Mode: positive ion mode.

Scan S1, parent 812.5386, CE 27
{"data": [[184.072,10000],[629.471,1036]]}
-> Tentatively CCCCCC=CCC1OC1CCCCCCCC(=O)OC(COC(=O)CCCCCCCCc1oc(CCC)c(C)c1C)COP(=O)([O-])OCC[N+](C)(C)C or a related isomer (C44H78NO10P, [M+H]+). Class: Glycerophospholipids. RT = 6.2 min

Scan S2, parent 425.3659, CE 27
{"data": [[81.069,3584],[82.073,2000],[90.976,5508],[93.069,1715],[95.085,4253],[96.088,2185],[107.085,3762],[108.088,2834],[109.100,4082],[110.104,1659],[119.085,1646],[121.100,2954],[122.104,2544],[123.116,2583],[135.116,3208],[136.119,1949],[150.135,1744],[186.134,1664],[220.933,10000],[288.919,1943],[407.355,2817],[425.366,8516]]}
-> Neutral losses: H2O to 407.355. Fragments with one fitting formula: 109.100 C8H13+, 107.085 C8H11+, 95.085 C7H11+. RT = 6.2 min

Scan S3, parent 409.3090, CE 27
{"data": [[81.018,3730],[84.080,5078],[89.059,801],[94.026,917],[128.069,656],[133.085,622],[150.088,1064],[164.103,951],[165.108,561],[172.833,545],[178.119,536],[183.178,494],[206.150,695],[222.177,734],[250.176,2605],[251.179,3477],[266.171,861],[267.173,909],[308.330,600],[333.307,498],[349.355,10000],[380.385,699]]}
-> Fragments with one fitting formula: 89.059 C4H9O2+, 84.080 C5H10N+. Commonly read as 84.080 (lysine or pipecolate immonium), though other structures fit. RT = 6.3 min

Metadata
Organism or sample type: Helicoverpa armigera
Mass spectrometer: Thermo Fusion Tribrid Orbitrap
Study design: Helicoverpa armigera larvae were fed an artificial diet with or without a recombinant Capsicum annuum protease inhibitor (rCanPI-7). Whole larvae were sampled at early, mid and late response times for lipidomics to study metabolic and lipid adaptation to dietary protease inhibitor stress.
Sample: medium: artificial diet; treatment: artificial diet with rCanPI-7 protease inhibitor; material: whole larvae; time: early response (0.5-6 h); method: positive mode
Project: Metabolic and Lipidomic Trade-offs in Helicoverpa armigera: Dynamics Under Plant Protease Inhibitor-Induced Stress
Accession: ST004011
